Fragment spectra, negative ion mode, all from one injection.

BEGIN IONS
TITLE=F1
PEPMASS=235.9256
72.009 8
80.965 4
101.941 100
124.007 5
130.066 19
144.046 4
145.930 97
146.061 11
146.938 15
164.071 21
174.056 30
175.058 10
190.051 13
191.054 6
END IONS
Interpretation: Likely metal adduct ion. Confidence 0.50. Eluted at 1.8 min. CE 30.

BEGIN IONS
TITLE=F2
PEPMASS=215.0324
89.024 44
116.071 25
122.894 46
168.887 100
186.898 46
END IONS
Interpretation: Likely inorganic or metal-containing ion. Confidence 0.80. Eluted at 1.8 min. CE 30.

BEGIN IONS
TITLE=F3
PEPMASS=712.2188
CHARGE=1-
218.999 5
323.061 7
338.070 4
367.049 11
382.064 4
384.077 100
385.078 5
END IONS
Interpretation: Ranked ion formulas (unconfirmed): C30H38N3O17- (100% of fragment height). Top candidate: [M-H]- of C30H39N3O17. Eluted at 1.8 min. CE 30.

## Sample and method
Sample origin: Mus musculus
Acquired on: Thermo Orbitrap Exploris 120
Study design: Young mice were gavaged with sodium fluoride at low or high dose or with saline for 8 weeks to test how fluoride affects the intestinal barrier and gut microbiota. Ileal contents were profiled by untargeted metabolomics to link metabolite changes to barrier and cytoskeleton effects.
Treatment: sodium fluoride (gavage)
Dose: 24 mg/kg
Material: ileal contents
Strain: C57BL/6J
Extract: 80% methanol-water
Time: 8 weeks
Project: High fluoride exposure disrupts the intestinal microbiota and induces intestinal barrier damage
